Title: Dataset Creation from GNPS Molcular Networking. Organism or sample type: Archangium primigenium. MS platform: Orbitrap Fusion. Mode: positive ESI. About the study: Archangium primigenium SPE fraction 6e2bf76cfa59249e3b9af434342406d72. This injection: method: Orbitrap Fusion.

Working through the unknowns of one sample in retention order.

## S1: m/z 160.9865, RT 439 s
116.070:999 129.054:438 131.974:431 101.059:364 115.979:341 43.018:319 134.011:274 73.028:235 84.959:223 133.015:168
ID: Unknown.

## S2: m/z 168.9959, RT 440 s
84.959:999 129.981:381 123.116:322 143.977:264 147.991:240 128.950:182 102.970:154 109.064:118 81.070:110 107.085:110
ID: Not annotated.

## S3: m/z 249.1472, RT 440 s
161.096:999[C11H13O+] 59.049:982[C3H7O+] 221.046:943 249.147:631[C15H21O3+ precursor] 193.122:545[C12H17O2+] 115.075:525[C6H11O2+] 221.954:456 231.138:434[C15H19O2+] 173.997:400 101.059:311[C5H9O2+]
ID: C15H21O3+; most likely C15H20O3 as [M+H]+. No structure assigned. Estimated probability 0.87.

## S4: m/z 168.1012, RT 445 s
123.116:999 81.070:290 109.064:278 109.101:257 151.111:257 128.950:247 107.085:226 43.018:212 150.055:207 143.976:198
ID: Ion formula probably C9H14NO2+. Some main peaks are unassigned, so the spectrum may be mixed.

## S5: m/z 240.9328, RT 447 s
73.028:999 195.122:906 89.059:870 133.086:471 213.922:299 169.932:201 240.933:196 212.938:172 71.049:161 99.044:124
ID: Losses from the precursor: HCN to 213.922, CO to 212.938.

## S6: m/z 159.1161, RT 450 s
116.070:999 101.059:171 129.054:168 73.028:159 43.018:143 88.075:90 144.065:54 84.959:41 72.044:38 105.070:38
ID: Ion formula probably C12H15+. Another ion of the same compound would help confirm this. Some main peaks are unassigned, so the spectrum may be mixed.

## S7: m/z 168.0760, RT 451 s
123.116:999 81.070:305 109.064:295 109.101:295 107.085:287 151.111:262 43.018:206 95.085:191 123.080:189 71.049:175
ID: By mass alone: 123.080 C8H11O+, 109.064 C7H9O+, 107.085 C8H11+, 95.085 C7H11+, 71.049 C4H7O+, 43.018 C2H3O+.

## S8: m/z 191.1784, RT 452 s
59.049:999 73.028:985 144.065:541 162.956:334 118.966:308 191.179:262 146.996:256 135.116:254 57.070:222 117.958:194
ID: Ion formula probably C14H23+. Another ion of the same compound would help confirm this. Some main peaks are unassigned, so the spectrum may be mixed.
